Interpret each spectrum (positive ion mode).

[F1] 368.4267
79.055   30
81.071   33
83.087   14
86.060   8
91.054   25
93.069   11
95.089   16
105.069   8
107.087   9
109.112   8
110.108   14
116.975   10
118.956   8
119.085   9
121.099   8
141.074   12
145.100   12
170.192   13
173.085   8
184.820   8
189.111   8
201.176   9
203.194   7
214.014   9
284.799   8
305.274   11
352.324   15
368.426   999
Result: Formula candidates: C25H54N+, score 0.32. Small ions: 170.192 C11H24N+, 107.087 C8H11+, 86.060 C4H8NO+, 83.087 C6H11+, 81.071 C6H9+, 79.055 C6H7+. Observed at 253 s.

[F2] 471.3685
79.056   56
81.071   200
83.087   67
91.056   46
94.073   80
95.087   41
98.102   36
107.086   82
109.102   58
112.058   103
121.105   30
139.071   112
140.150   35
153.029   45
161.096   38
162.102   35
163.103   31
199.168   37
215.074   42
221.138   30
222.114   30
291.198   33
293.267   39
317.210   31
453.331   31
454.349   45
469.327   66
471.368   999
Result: Small ions: 109.102 C8H13+, 107.086 C8H11+, 95.087 C7H11+, 83.087 C6H11+, 81.071 C6H9+. Observed at 258 s.

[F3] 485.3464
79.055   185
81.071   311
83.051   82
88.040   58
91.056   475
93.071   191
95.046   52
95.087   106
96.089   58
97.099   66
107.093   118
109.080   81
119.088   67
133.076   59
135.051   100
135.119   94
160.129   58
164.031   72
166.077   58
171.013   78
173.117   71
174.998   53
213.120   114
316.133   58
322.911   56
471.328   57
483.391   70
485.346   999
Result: Small ions: 135.119 C10H15+, 95.087 C7H11+, 93.071 C7H9+, 88.040 C3H6NO2+, 81.071 C6H9+, 79.055 C6H7+. Observed at 258 s.

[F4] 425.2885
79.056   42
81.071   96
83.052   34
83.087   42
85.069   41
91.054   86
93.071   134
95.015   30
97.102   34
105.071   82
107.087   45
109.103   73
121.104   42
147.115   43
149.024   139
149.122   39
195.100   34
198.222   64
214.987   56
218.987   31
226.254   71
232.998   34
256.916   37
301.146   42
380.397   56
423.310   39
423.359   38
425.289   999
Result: Small ions: 109.103 C8H13+, 107.087 C8H11+, 105.071 C8H9+, 97.102 C7H13+, 93.071 C7H9+, 83.087 C6H11+, 81.071 C6H9+, 79.056 C6H7+. Observed at 259 s.

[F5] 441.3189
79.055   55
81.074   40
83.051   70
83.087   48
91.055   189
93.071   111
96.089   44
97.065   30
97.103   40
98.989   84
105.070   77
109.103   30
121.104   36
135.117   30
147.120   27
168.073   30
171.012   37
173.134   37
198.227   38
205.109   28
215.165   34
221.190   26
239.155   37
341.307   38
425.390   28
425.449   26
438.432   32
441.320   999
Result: Small ions: 135.117 C10H15+, 93.071 C7H9+, 83.087 C6H11+, 83.051 C5H7O+, 79.055 C6H7+. Observed at 259 s.

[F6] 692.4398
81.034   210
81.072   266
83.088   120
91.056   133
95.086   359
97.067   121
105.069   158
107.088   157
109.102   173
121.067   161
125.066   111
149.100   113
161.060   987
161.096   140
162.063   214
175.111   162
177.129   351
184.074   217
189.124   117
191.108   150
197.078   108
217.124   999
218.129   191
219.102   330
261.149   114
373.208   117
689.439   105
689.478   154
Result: Small ions: 109.102 C8H13+, 95.086 C7H11+. Observed at 260 s.

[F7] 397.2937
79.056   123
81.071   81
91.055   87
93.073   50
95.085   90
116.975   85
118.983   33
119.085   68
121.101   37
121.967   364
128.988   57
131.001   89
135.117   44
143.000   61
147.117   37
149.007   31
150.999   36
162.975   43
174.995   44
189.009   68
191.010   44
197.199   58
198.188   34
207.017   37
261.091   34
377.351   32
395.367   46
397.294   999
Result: Small ions: 147.117 C11H15+, 135.117 C10H15+, 91.055 C7H7+, 81.071 C6H9+, 79.056 C6H7+. Possible markers: 91.055 (benzyl or tropylium). Observed at 261 s.

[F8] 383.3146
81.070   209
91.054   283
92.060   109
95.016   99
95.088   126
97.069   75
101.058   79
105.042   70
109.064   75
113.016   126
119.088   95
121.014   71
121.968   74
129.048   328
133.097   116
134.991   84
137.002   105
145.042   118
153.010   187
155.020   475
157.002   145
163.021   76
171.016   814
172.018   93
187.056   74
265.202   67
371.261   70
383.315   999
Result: Small ions: 91.054 C7H7+, 81.070 C6H9+. Possible markers: 91.054 (benzyl or tropylium). Observed at 261 s.

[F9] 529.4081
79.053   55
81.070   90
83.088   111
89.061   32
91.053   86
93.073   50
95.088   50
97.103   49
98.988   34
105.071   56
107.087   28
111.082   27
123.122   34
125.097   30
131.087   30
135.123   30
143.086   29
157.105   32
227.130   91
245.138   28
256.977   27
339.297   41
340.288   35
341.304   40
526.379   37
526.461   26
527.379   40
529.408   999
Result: Small ions: 143.086 C11H11+, 111.082 C7H11O+, 107.087 C8H11+, 105.071 C8H9+, 89.061 C4H9O2+, 81.070 C6H9+. Possible markers: 89.061 (polyethylene glycol unit). Observed at 264 s.

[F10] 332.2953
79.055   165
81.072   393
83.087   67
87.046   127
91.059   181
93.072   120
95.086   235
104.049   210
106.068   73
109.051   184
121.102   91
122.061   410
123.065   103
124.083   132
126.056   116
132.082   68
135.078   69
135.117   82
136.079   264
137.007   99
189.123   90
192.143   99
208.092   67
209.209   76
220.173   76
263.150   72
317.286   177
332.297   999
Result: Small ions: 135.117 C10H15+, 132.082 C9H10N+, 121.102 C9H13+, 95.086 C7H11+, 87.046 C4H7O2+, 83.087 C6H11+, 81.072 C6H9+, 79.055 C6H7+. Observed at 264 s.

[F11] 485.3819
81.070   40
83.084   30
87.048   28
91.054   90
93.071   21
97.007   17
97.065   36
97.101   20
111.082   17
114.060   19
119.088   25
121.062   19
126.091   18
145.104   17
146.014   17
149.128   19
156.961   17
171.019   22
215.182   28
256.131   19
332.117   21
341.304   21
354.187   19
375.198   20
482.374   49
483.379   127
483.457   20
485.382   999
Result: Small ions: 97.101 C7H13+, 93.071 C7H9+, 83.084 C6H11+. Observed at 265 s.

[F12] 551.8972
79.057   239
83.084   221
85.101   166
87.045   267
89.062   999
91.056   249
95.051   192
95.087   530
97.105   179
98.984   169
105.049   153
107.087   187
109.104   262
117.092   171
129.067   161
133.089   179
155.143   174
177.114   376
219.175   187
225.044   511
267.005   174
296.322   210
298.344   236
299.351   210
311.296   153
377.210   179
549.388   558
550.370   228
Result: Small ions: 107.087 C8H11+, 95.087 C7H11+, 87.045 C4H7O2+, 85.101 C6H13+, 83.084 C6H11+. Observed at 267 s.

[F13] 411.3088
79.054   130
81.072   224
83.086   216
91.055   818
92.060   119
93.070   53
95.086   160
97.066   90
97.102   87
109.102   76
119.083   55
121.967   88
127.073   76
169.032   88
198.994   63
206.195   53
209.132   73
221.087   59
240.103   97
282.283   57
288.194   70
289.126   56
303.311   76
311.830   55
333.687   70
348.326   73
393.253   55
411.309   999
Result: Small ions: 109.102 C8H13+, 97.102 C7H13+, 97.066 C6H9O+, 95.086 C7H11+, 93.070 C7H9+, 83.086 C6H11+, 81.072 C6H9+. Observed at 268 s.

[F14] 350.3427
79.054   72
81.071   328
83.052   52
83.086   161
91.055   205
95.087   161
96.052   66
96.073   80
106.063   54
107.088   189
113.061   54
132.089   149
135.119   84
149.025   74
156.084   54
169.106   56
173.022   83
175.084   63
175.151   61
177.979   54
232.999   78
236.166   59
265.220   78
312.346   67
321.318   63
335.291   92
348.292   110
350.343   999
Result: Small ions: 83.086 C6H11+, 81.071 C6H9+. Observed at 271 s.

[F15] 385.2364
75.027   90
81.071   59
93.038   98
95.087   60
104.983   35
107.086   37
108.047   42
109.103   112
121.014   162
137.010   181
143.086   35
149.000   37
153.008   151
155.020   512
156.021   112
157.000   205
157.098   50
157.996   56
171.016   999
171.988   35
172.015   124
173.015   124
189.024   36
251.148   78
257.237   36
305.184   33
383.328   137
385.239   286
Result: Best ion formula, uncertain: C22H34NaO4+. Another ion of the same compound would help confirm this. Some main peaks are unassigned, so the spectrum may be mixed. Observed at 273 s.

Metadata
MS platform: maXis
Run type: blank
Title: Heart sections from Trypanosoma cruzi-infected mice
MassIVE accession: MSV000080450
